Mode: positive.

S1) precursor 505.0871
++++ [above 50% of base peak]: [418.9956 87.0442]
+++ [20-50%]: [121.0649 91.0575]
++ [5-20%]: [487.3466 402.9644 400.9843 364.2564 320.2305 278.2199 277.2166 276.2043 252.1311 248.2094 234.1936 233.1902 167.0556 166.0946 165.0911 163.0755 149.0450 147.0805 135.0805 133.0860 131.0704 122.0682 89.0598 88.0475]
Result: Low-mass fragments fit 149.0450 C5H9O5+, 135.0805 C9H11O+, 133.0860 C6H13O3+, 131.0704 C6H11O3+, 121.0649 C8H9O+, 89.0598 C4H9O2+, 87.0442 C4H7O2+. Retention time: 10.3 min.

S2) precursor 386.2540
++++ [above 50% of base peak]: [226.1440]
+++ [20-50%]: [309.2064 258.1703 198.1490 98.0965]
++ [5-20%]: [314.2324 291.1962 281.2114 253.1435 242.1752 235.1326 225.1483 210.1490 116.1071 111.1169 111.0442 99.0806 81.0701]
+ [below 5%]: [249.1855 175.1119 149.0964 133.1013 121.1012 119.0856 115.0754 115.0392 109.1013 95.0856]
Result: Tentative composition C20H36NO6+. A better scan would help confirm this. Retention time: 10.1 min.
Assigned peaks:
- 314.2324 C17H32NO4+ (loss of C3H4O2)
- 309.2064 C18H29O4+ (loss of C2H7NO2)
- 291.1962 C18H27O3+ (loss of C2H9NO3)
- 281.2114 C17H29O3+
- 258.1703 C13H24NO4+
- 253.1435 C14H21O4+
- 242.1752 C13H24NO3+
- 226.1440 C12H20NO3+
- 225.1483 C13H21O3+
- 210.1490 C12H20NO2+
- 198.1490 C11H20NO2+
- 133.1013 C10H13+
- 111.1169 C8H15+
- 111.0442 C6H7O2+
- 99.0806 C6H11O+
- 81.0701 C6H9+

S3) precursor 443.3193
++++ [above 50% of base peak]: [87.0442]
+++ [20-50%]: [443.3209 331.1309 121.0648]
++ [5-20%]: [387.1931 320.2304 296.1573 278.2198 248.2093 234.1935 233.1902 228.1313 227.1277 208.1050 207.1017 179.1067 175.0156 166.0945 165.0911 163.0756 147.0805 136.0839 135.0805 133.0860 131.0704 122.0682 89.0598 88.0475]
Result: Tentative composition C24H44NO6+. What was isolated is the M+1 isotope of that ion. Retention time: 10.6 min.

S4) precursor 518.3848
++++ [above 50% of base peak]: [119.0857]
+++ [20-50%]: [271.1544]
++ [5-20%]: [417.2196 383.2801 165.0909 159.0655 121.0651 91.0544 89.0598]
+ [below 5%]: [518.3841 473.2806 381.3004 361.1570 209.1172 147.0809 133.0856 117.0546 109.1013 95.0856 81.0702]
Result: Tentative composition C31H52NO5+. Retention time: 11.5 min.
Assigned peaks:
- 518.3841 C31H52NO5+ (precursor)
- 383.2801 C22H39O5+
- 381.3004 C23H41O4+
- 271.1544 C14H23O5+
- 165.0909 C10H13O2+
- 159.0655 C7H11O4+
- 121.0651 C8H9O+
- 119.0857 C9H11+
- 95.0856 C7H11+
- 91.0544 C7H7+

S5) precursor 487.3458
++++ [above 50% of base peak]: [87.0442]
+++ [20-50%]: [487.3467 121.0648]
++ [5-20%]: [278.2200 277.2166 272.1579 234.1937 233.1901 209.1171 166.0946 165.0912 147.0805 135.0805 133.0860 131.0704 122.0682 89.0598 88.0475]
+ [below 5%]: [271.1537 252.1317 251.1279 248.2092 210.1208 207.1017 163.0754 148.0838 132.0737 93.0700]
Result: Low-mass fragments fit 135.0805 C9H11O+, 133.0860 C6H13O3+, 131.0704 C6H11O3+, 121.0648 C8H9O+, 89.0598 C4H9O2+, 87.0442 C4H7O2+. Retention time: 10.6 min.

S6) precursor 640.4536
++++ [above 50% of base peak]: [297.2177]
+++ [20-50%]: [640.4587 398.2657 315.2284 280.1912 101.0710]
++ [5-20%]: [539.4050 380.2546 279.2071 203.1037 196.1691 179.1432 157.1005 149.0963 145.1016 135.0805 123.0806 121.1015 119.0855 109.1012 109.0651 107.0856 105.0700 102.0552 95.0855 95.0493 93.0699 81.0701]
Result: Candidate ion formulas, none certain: C34H62N3O8+ (100% of fragment height). Assuming C34H62N3O8+: peaks explained: 539.4050 C30H55N2O6+, 398.2657 C20H36N3O5+, 380.2546 C20H34N3O4+, 315.2284 C16H31N2O4+, 297.2177 C16H29N2O3+, 280.1912 C16H26NO3+, 279.2071 C16H27N2O2+, 203.1037 C8H15N2O4+, 196.1691 C12H22NO+, 179.1432 C12H19O+, 157.1005 C12H13+, 149.0963 C10H13O+, 145.1016 C11H13+, 135.0805 C9H11O+, 123.0806 C8H11O+, 121.1015 C9H13+, 119.0855 C9H11+, 109.1012 C8H13+, 109.0651 C7H9O+, 107.0856 C8H11+, 105.0700 C8H9+, 102.0552 C4H8NO2+, 101.0710 C4H9N2O+, 95.0855 C7H11+, 95.0493 C6H7O+, 93.0699 C7H9+, 81.0701 C6H9+. Retention time: 10.1 min.

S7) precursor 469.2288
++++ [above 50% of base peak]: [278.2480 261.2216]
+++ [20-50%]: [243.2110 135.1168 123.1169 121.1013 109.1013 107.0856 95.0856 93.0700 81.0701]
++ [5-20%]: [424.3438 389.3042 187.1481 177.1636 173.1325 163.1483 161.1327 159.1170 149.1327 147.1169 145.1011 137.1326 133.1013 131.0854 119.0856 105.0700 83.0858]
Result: Low-mass fragments fit 173.1325 C13H17+, 163.1483 C12H19+, 161.1327 C12H17+, 159.1170 C12H15+, 149.1327 C11H17+, 147.1169 C11H15+, 145.1011 C11H13+, 137.1326 C10H17+, 135.1168 C10H15+, 133.1013 C10H13+, 131.0854 C10H11+, 123.1169 C9H15+, 121.1013 C9H13+, 119.0856 C9H11+, 109.1013 C8H13+, 107.0856 C8H11+, 105.0700 C8H9+, 95.0856 C7H11+, 93.0700 C7H9+, 83.0858 C6H11+, 81.0701 C6H9+. Candidate ion formulas, none certain: C21H33N4O8+ (100% of fragment height). Retention time: 10.4 min.

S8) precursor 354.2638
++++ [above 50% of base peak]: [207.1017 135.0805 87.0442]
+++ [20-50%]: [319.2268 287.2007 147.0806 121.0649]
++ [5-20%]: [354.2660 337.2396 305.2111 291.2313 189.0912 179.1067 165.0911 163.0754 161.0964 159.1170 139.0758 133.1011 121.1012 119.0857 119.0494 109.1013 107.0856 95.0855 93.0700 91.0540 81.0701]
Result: Likely formula C20H32O4 ([M+NH4]+, ion C20H36NO4+). Retention time: 10.4 min.
Assigned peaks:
- 354.2660 C20H36NO4+ (precursor)
- 319.2268 C20H31O3+ (loss of H2O + NH3)
- 305.2111 C19H29O3+ (loss of CH7NO)
- 291.2313 C19H31O2+ (loss of CH5NO2)
- 287.2007 C19H27O2+ (loss of CH9NO2)
- 189.0912 C12H13O2+
- 179.1067 C11H15O2+
- 165.0911 C10H13O2+
- 163.0754 C10H11O2+
- 161.0964 C11H13O+
- 159.1170 C12H15+
- 147.0806 C10H11O+
- 139.0758 C8H11O2+
- 135.0805 C9H11O+
- 133.1011 C10H13+
- 121.1012 C9H13+
- 121.0649 C8H9O+
- 119.0857 C9H11+
- 119.0494 C8H7O+
- 109.1013 C8H13+
- 107.0856 C8H11+
- 95.0855 C7H11+
- 93.0700 C7H9+
- 91.0540 C7H7+
- 87.0442 C4H7O2+
- 81.0701 C6H9+

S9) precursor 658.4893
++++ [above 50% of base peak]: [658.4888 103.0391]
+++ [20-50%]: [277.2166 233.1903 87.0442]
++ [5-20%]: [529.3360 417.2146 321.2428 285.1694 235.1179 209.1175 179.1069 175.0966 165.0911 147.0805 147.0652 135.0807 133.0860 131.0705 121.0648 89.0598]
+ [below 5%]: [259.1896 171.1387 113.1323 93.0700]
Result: Candidate ion formulas, none certain: C36H68NO9+ (96% of fragment height). Assuming C36H68NO9+: assigned ions: 529.3360 C28H49O9+, 321.2428 C20H33O3+, 285.1694 C15H25O5+, 277.2166 C18H29O2+, 235.1179 C10H19O6+, 233.1903 C16H25O+, 209.1175 C12H17O3+, 179.1069 C11H15O2+, 175.0966 C8H15O4+, 165.0911 C10H13O2+, 147.0805 C10H11O+, 147.0652 C6H11O4+, 135.0807 C9H11O+, 131.0705 C6H11O3+, 121.0648 C8H9O+, 103.0391 C4H7O3+, 87.0442 C4H7O2+. Retention time: 11.7 min.

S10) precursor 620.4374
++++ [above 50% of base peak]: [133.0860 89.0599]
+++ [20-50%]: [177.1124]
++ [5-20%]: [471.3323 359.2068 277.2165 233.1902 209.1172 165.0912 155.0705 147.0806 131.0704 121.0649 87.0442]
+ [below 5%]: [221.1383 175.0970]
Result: Tentatively CCCCCCCCc1ccc(OCCOCCOCCOCCOCCOCCOCCOCCOCCO)cc1 or a related isomer (C32H58O10, [M+NH4]+). Class: Benzene and substituted derivatives. Retention time: 10.1 min.
Assigned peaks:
- 471.3323 C26H47O7+
- 359.2068 C18H31O7+
- 277.2165 C18H29O2+
- 233.1902 C16H25O+
- 221.1383 C10H21O5+
- 209.1172 C12H17O3+
- 177.1124 C8H17O4+
- 175.0970 C8H15O4+
- 165.0912 C10H13O2+
- 155.0705 C8H11O3+
- 147.0806 C10H11O+
- 133.0860 C6H13O3+
- 131.0704 C6H11O3+
- 121.0649 C8H9O+
- 89.0599 C4H9O2+
- 87.0442 C4H7O2+
Chance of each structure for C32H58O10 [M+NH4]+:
- Igepal CA, CC(C)(C)CC(C)(C)c1ccc(OCCOCCOCCOCCOCCOCCOCCOCCOCCO)cc1, p=0.30
- CCCCCCCCc1ccc(OCCOCCOCCOCCOCCOCCOCCOCCOCCO)cc1, p=0.14
- something else, p=0.56

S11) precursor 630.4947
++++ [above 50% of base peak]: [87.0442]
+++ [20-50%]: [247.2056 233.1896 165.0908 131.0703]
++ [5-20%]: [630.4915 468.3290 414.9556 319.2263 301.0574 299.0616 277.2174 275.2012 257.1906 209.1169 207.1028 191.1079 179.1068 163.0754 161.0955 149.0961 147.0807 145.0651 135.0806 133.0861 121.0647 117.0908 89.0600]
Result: Candidate ion formulas, none certain: C35H68NO8+ (88% of fragment height). Assuming C35H68NO8+: peaks explained: 319.2263 C20H31O3+, 277.2174 C18H29O2+, 275.2012 C18H27O2+, 257.1906 C18H25O+, 247.2056 C17H27O+, 233.1896 C16H25O+, 209.1169 C12H17O3+, 179.1068 C11H15O2+, 165.0908 C10H13O2+, 163.0754 C10H11O2+, 161.0955 C11H13O+, 149.0961 C10H13O+, 147.0807 C10H11O+, 145.0651 C10H9O+, 135.0806 C9H11O+, 131.0703 C6H11O3+, 121.0647 C8H9O+, 117.0908 C6H13O2+, 87.0442 C4H7O2+. Retention time: 12.1 min.

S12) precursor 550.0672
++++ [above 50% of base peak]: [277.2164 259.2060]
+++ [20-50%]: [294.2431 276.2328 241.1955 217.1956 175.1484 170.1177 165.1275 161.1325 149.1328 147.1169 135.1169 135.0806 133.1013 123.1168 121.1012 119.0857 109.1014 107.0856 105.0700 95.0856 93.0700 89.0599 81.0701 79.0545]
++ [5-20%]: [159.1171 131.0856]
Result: Low-mass fragments fit 170.1177 C9H16NO2+, 165.1275 C11H17O+, 161.1325 C12H17+, 159.1171 C12H15+, 149.1328 C11H17+, 147.1169 C11H15+, 135.1169 C10H15+, 135.0806 C9H11O+, 133.1013 C10H13+, 131.0856 C10H11+, 123.1168 C9H15+, 121.1012 C9H13+, 119.0857 C9H11+, 109.1014 C8H13+, 107.0856 C8H11+, 105.0700 C8H9+, 95.0856 C7H11+, 93.0700 C7H9+, 89.0599 C4H9O2+, 81.0701 C6H9+, 79.0545 C6H7+. Commonly read as 89.0599 (polyethylene glycol unit), though other structures fit. Retention time: 10.1 min.

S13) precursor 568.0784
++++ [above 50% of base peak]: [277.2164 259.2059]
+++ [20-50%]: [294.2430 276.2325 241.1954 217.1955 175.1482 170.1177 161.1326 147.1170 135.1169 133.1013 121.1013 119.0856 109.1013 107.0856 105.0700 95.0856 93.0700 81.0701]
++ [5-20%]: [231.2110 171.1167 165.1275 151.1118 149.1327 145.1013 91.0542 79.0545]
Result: Low-mass fragments fit 171.1167 C13H15+, 170.1177 C9H16NO2+, 165.1275 C11H17O+, 161.1326 C12H17+, 151.1118 C10H15O+, 149.1327 C11H17+, 147.1170 C11H15+, 145.1013 C11H13+, 135.1169 C10H15+, 133.1013 C10H13+, 121.1013 C9H13+, 119.0856 C9H11+, 109.1013 C8H13+, 107.0856 C8H11+, 105.0700 C8H9+, 95.0856 C7H11+, 93.0700 C7H9+, 91.0542 C7H7+, 81.0701 C6H9+, 79.0545 C6H7+. Retention time: 10.0 min.

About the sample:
Source given for the study: environmental samples
MS platform: Q Exactive
Study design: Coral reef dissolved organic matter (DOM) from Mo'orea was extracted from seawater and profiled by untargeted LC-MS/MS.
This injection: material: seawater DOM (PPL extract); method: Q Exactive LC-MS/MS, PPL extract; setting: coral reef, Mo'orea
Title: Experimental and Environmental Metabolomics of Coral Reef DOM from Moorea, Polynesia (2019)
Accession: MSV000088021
